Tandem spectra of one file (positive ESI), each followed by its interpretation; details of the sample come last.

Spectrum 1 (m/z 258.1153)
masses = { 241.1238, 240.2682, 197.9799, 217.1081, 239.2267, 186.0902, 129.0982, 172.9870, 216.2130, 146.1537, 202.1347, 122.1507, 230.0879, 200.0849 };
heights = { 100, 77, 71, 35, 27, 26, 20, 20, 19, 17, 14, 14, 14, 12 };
Unknown. RT 6.3 min.

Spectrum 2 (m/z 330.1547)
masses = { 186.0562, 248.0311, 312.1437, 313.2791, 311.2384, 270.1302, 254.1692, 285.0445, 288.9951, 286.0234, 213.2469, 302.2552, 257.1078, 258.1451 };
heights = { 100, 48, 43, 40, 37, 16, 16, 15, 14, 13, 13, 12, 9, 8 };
Precursor loses H2O to 312.1437. RT 3.6 min.

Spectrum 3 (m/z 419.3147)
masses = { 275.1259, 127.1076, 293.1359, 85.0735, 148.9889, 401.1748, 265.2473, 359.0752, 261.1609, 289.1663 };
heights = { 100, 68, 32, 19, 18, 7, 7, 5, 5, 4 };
The ion is C26H43O4+. This scan alone may not settle the call. Some main peaks are unassigned, so the spectrum may be mixed. RT 20.7 min.

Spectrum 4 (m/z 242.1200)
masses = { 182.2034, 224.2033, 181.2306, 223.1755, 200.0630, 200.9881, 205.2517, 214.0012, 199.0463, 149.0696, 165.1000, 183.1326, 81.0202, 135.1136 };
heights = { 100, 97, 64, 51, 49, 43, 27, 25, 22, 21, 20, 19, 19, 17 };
Best ion formula, uncertain: C12H20NO2S+. This scan alone may not settle the call. Some main peaks are unassigned, so the spectrum may be mixed. RT 7.3 min.

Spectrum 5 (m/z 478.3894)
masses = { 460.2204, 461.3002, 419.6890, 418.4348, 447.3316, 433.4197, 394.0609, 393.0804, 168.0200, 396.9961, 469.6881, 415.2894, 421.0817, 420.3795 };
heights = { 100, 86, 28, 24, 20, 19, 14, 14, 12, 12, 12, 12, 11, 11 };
Best ion formula, uncertain: C29H52NO4+. Another ion of the same compound would help confirm this. Some main peaks are unassigned, so the spectrum may be mixed. RT 20.1 min.

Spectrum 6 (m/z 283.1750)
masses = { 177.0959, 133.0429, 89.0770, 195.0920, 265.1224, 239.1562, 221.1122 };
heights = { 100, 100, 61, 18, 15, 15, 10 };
The ion is C12H27O7+. This scan alone may not settle the call. Some main peaks are unassigned, so the spectrum may be mixed. RT 2.4 min.

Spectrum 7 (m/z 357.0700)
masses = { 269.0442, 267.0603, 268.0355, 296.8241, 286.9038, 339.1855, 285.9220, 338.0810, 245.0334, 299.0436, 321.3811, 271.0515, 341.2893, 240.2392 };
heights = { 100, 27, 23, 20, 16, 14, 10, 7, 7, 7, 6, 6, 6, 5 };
Formula candidates: C17H13N2O7+ (46% of fragment height). RT 8.8 min.

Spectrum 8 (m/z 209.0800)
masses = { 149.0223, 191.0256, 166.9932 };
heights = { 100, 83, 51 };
Ion C11H13O4+, likely [M+H]+ of C11H12O4; structure open. Some main peaks are unassigned, so the spectrum may be mixed. RT 20.5 min.

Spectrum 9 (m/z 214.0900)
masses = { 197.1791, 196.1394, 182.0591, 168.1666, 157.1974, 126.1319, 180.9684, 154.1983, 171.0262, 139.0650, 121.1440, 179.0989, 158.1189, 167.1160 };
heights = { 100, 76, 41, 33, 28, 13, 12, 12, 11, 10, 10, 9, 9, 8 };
The ion is C10H16NO2S+. This scan alone may not settle the call. Some main peaks are unassigned, so the spectrum may be mixed. RT 2.8 min.

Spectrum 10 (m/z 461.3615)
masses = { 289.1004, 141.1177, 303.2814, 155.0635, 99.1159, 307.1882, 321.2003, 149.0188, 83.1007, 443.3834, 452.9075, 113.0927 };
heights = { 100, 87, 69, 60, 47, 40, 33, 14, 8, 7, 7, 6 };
The ion is C29H49O4+. This scan alone may not settle the call. Some main peaks are unassigned, so the spectrum may be mixed. RT 22.1 min.

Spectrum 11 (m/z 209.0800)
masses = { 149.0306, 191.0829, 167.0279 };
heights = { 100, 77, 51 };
Best ion formula, uncertain: C11H13O4+. This scan alone may not settle the call. Some main peaks are unassigned, so the spectrum may be mixed. RT 18.6 min.

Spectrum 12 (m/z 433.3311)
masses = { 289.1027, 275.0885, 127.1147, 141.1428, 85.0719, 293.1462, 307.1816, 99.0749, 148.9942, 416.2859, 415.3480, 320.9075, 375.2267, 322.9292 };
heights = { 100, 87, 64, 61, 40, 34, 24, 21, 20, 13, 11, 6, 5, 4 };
Best ion formula, uncertain: C27H45O4+. Some main peaks are unassigned, so the spectrum may be mixed. RT 21.0 min.

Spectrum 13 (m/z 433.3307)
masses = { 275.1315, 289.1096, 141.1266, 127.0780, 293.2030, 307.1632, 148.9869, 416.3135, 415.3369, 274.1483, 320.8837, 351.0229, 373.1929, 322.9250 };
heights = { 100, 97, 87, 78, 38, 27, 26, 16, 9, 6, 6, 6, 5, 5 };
Best ion formula, uncertain: C27H45O4+. Some main peaks are unassigned, so the spectrum may be mixed. RT 19.3 min.

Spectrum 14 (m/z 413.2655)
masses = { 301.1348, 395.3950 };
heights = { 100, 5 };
Best ion formula, uncertain: C24H38NaO4+. RT 22.4 min.

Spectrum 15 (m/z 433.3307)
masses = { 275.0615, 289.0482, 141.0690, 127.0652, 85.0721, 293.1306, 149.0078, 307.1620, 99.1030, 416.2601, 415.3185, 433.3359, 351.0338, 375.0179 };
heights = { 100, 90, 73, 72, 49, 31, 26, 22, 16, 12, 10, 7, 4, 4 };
Best ion formula, uncertain: C27H45O4+. This scan alone may not settle the call. Some main peaks are unassigned, so the spectrum may be mixed. RT 18.1 min.

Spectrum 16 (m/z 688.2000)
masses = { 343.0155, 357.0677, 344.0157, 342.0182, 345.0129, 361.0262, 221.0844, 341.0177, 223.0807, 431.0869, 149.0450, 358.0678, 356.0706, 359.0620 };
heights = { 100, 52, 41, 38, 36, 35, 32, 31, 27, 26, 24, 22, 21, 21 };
Formula candidates: C36H34NO13+ (96% of fragment height). RT 21.7 min.

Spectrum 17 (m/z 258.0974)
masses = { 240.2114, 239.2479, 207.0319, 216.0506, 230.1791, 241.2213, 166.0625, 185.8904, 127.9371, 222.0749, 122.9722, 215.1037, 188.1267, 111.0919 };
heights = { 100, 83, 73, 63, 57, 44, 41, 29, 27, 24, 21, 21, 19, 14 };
Precursor loses C3H6 to 216.0506. Small ions: 111.0919 C6H11N2+. RT 6.0 min.

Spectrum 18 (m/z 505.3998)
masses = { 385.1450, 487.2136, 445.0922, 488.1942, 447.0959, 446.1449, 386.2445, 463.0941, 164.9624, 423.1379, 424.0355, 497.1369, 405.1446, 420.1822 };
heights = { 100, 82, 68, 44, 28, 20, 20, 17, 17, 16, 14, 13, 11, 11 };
Best ion formula, uncertain: C30H53N2O4+. This scan alone may not settle the call. Some main peaks are unassigned, so the spectrum may be mixed. RT 6.5 min.

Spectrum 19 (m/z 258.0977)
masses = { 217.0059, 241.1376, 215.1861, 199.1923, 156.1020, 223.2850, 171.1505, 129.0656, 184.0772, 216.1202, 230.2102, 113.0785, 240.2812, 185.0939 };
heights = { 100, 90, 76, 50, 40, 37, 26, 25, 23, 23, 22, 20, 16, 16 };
Small ions: 129.0656 C5H9N2O2+. RT 3.7 min.

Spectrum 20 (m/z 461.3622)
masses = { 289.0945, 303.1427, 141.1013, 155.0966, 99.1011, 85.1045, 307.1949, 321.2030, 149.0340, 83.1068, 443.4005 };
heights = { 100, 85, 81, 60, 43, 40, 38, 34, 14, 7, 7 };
Best ion formula, uncertain: C29H49O4+. This scan alone may not settle the call. Some main peaks are unassigned, so the spectrum may be mixed. RT 19.8 min.

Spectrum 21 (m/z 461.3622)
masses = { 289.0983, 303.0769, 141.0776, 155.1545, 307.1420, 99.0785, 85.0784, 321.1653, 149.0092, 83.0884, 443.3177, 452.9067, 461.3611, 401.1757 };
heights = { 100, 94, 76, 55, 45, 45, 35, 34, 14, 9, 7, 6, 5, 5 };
Best ion formula, uncertain: C29H49O4+. This scan alone may not settle the call. Some main peaks are unassigned, so the spectrum may be mixed. RT 18.8 min.

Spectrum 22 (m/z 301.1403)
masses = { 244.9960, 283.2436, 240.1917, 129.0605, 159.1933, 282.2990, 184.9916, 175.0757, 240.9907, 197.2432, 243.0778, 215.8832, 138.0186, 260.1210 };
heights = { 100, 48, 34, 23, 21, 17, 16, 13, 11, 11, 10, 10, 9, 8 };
The ion is C16H22NaO4+. Another ion of the same compound would help confirm this. RT 22.2 min.

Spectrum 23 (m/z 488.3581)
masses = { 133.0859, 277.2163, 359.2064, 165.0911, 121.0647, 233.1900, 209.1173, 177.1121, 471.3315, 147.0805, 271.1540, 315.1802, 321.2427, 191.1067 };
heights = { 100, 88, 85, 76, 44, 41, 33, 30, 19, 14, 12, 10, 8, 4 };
ion = ["", "", "C18H31O7+ (*c1ccc(OCCOCCOCCOCCOCCOCCO)cc1)", "C10H13O2+", "C8H9O+", "C16H25O+ (*CCOc1ccc(C(C)(C)CC(C)(C)C)cc1)", "C12H17O3+", "", "C26H47O7+ (loss of NH3)", "C10H11O+", "C14H23O5+", "C16H27O6+ (loss of C10H23NO)", "", "C12H15O2+"]
Likely CC(C)(C)CC(C)(C)c1ccc(OCCOCCOCCOCCOCCOCCO)cc1 (C26H46O7, [M+NH4]+). Likely class: Benzene and substituted derivatives. RT 6.0 min.
Ranked candidates for C26H46O7 [M+NH4]+: CC(C)(C)CC(C)(C)c1ccc(OCCOCCOCCOCCOCCOCCO)cc1 73%; other 27%

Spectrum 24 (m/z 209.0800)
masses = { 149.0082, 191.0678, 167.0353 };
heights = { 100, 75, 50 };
Likely siloxane background ion. This scan alone may not settle the call. RT 16.6 min.

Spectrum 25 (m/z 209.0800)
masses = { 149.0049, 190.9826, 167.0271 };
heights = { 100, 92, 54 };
Best ion formula, uncertain: C11H13O4+. This scan alone may not settle the call. Some main peaks are unassigned, so the spectrum may be mixed. RT 21.9 min.

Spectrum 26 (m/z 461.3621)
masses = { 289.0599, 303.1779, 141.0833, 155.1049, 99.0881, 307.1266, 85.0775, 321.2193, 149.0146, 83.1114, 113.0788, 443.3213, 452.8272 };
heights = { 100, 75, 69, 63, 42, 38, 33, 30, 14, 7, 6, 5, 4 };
The ion is C29H49O4+. This scan alone may not settle the call. Some main peaks are unassigned, so the spectrum may be mixed. RT 18.0 min.

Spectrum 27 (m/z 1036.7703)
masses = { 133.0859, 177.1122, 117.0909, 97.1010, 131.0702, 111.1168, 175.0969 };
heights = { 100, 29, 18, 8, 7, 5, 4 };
ion = ["C6H13O3+", "C8H17O4+", "C6H13O2+", "C7H13+", "C6H11O3+", "C8H15+", "C8H15O4+"]
Ion C52H110NO18+, likely [M+NH4]+ of C52H106O18; structure open. RT 10.8 min.
Ranked candidates for C52H106O18 [M+NH4]+: CCCCCCCCCCCCCCCCCCOCCOCCOCCOCCOCCOCCOCCOCCOCCOCCOCCOCCOCCOCCOCCOCCOCCO 48%; other 52%

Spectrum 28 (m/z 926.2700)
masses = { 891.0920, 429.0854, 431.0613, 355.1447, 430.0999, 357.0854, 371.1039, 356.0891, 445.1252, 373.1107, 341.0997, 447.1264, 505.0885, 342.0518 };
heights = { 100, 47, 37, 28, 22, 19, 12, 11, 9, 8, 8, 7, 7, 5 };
Likely siloxane background ion. This scan alone may not settle the call. RT 17.4 min.

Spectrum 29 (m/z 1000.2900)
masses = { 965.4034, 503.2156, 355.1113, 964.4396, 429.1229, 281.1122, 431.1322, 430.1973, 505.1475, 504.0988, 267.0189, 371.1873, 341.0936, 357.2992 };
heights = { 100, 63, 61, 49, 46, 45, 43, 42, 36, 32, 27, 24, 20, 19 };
Likely siloxane background ion. This scan alone may not settle the call. RT 18.9 min.

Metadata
Acquired on: LTQ Velos ETD
Run type: blank
Method: LC-MS/MS lipidomics positive mode
Project: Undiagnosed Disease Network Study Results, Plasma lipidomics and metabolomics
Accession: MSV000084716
